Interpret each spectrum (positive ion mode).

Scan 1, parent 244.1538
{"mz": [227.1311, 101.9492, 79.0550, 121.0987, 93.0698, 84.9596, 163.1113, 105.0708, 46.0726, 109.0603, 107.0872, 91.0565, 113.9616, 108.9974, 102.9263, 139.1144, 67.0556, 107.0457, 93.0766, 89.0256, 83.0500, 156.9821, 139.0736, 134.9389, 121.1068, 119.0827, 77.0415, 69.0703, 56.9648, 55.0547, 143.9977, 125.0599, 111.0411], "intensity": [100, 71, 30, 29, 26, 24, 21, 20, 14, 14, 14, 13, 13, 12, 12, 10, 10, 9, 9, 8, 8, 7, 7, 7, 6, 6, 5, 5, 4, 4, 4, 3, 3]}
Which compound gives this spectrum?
Ion formula probably C12H22NO4+. This spectrum alone may not be enough to confirm it. Eluted at 161 s.

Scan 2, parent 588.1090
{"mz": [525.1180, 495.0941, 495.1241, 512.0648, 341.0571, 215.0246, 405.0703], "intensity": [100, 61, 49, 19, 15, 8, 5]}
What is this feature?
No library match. No confident formula. Eluted at 58 s.

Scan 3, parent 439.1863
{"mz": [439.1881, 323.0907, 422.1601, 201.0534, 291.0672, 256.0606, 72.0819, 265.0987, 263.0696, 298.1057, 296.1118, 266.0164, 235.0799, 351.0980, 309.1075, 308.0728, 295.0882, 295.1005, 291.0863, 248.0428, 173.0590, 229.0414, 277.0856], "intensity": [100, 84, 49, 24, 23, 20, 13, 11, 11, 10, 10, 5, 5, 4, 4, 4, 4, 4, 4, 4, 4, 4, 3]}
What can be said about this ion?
Fragment formulas: 422.1601 C24H24NO6+, 323.0907 C19H15O5+, 291.0672 C18H11O4+, 256.0606 C14H10NO4+, 201.0534 C12H9O3+, 72.0819 C4H10N+. Likely formula C24H26N2O6 ([M+H]+, ion C24H27N2O6+). Eluted at 166 s.

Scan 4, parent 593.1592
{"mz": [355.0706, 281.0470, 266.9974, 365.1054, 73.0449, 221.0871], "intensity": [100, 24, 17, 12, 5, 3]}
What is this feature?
Likely siloxane background ion. Eluted at 146 s.

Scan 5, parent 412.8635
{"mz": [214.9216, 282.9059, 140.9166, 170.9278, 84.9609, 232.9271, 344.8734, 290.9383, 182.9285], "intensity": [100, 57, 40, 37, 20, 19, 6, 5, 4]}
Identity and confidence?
Likely inorganic or metal-containing ion. Eluted at 38 s.

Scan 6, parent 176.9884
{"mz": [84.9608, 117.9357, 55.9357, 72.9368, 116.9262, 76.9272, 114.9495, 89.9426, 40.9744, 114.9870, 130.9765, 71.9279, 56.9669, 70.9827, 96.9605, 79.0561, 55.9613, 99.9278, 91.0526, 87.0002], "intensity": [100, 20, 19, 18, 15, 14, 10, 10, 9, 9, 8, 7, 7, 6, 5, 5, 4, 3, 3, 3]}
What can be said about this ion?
Likely inorganic or metal-containing ion. Eluted at 63 s.

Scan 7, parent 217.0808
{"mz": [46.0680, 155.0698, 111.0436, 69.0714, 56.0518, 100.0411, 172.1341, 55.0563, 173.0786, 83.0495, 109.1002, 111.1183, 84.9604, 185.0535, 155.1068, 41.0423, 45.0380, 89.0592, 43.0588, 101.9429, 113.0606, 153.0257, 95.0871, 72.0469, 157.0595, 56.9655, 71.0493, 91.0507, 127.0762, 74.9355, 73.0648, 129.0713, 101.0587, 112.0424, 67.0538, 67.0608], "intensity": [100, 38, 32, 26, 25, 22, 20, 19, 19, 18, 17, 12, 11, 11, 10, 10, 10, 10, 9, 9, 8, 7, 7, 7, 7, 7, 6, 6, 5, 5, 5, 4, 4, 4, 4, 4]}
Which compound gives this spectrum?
Ion formula probably C8H13N2O5+. This spectrum alone may not be enough to confirm it. Some main peaks are unassigned, so the spectrum may be mixed. Eluted at 167 s.

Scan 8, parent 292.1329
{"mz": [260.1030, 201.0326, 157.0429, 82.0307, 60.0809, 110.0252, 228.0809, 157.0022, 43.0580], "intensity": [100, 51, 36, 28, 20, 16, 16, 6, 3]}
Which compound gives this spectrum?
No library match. No confident formula. Low-mass fragments fit 110.0252 C5H4NO2+, 60.0809 C3H10N+. Eluted at 58 s.

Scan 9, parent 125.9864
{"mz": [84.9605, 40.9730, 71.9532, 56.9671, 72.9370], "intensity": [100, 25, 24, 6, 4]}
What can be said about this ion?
Likely inorganic or metal-containing ion. Eluted at 51 s.

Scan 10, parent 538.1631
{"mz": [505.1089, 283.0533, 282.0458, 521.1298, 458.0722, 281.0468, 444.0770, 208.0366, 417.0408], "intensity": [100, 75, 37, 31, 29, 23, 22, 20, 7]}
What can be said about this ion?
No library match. Ranked ion formulas (unconfirmed): C35H24NO5+ 0.12. Eluted at 51 s.

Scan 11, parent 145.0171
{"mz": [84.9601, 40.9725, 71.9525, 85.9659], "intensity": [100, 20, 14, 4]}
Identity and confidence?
Likely inorganic or metal-containing ion. Eluted at 36 s.

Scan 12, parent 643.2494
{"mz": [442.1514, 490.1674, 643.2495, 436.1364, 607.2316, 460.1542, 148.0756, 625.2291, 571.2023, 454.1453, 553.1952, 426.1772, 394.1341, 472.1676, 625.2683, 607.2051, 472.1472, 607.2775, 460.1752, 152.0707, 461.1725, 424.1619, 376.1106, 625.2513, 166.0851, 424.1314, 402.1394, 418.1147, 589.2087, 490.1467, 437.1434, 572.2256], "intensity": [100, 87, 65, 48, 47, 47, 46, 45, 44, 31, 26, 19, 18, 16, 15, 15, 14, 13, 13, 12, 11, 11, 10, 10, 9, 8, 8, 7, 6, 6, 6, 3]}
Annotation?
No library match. No confident formula. Mass differences fit HCl to 607.2775, 2 H2O to 607.2316. Eluted at 131 s.

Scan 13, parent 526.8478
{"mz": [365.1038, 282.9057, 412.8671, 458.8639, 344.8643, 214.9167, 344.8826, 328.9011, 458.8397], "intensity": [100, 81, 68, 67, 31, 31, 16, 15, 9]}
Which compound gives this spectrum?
Likely inorganic or metal-containing ion. This scan alone may not settle the call. Eluted at 38 s.

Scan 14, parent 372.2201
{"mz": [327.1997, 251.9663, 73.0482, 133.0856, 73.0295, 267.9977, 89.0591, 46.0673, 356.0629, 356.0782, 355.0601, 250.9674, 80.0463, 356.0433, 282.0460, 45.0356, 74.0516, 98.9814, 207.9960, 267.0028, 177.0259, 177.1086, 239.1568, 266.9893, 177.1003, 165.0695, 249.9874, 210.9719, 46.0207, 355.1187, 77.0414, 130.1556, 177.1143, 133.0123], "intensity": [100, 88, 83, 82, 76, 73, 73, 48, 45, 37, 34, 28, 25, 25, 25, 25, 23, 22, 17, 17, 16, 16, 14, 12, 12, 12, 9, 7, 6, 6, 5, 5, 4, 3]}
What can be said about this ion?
Fragments: 327.1997 C14H31O8+, 133.0856 C6H13O3+, 89.0591 C4H9O2+, 73.0295 C3H5O2+. Ion formula probably C15H34NO9+. Eluted at 139 s.

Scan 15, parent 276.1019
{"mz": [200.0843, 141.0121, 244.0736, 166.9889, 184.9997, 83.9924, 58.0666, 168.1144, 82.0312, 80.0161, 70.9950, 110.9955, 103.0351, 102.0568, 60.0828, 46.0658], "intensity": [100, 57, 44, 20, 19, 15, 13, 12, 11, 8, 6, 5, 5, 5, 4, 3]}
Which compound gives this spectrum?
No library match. Ranked ion formulas (unconfirmed): C10H18N3O4S+ 0.09. Eluted at 58 s.

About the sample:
Source given for the study: unidentified soil organisms
MS platform: TripleTOF 5600
Study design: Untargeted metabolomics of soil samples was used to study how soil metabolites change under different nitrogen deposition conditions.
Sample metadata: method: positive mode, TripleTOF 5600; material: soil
Project: Nitrogen deposition soil samples
